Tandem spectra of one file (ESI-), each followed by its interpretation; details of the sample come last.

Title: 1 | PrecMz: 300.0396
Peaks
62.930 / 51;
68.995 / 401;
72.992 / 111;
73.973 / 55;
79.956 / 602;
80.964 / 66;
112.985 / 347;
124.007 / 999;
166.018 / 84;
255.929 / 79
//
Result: Losses from the precursor: C6H8O6 to 124.007. No formula scored well. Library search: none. It comes off at 175 s. Collision energy 57.

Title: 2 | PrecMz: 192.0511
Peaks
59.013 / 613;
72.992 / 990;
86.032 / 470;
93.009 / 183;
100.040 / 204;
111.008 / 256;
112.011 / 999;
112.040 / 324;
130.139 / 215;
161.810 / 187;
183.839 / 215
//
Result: No formula scored well. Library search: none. It comes off at 174 s. Collision energy 57.

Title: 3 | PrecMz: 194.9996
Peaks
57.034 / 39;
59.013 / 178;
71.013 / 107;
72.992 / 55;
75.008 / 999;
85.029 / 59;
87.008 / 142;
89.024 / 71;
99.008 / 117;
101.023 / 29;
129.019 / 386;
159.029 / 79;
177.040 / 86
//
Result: No formula scored well. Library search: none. The spectrum may be mixed. It comes off at 172 s. Collision energy 57.

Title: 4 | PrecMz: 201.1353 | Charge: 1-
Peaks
55.029 / 140 = C2H3N2-;
104.938 / 32;
114.055 / 58 = C5H8NO2- (C3H9N3 lost);
131.082 / 999 = C5H11N2O2- (C3H6N2 lost);
139.845 / 34;
170.093 / 181 = C7H12N3O2- (CH5N lost);
201.135 / 214 = C8H17N4O2- (precursor)
//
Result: [M-H]- of C8H18N4O2; best candidate, uncertain: Symmetric dimethylarginine, CN=C(NC)NCCCC(N)C(=O)O. Confidence 0.55. It comes off at 170 s. Collision energy 57.
Ranked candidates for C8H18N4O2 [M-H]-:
Symmetric dimethylarginine, CN=C(NC)NCCCC(N)C(=O)O: 55%
N,N-dimethylarginine, [H]N=C(NCCCC(N)C(=O)O)N(C)C: 24%
none of these: 21%

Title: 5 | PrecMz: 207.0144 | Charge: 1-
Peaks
53.136 / 110;
65.506 / 117;
75.008 / 356 = C2H3O3-;
83.245 / 141;
135.029 / 999 = C4H7O5- (C2O3 lost);
138.258 / 137;
139.288 / 152;
163.305 / 133;
171.363 / 132
//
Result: Ion C6H7O8-, likely [M-H]- of C6H8O8; structure open. Confidence 0.99. It comes off at 173 s. Collision energy 57.
Ranked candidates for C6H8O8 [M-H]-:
3,4-dihydroxy-2-oxalooxybutanoic acid, O=C(O)C(=O)OC(C(=O)O)C(O)CO: 39%
none of these: 61%

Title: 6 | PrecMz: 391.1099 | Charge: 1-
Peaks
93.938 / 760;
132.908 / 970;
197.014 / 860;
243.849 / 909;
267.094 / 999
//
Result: The ion is C12H23O14-. Another ion of the same compound would help confirm this. Much of the strong signal is not assigned to this ion. It comes off at 171 s. Collision energy 57.

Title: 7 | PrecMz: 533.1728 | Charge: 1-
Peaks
58.976 / 47;
191.056 / 999 = C7H11O6-;
402.964 / 61;
408.945 / 58;
411.084 / 55
//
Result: Best ion formula, uncertain: C19H33O17-. Confidence 0.51. It comes off at 165 s. Collision energy 57.

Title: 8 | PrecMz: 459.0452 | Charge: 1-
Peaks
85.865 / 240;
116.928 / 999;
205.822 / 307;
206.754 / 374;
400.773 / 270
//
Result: Likely inorganic or metal-containing ion. Confidence 0.65. It comes off at 167 s. Collision energy 57.

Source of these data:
Instrument: Thermo Q Exactive HF hybrid Orbitrap
Run details: run type: medium control; medium: Brain Heart Infusion; material: bacterial growth medium; chromatography: HILIC; ACQUITY UPLC BEH Amide (150 x 2.1mm,1.7um)
Dataset: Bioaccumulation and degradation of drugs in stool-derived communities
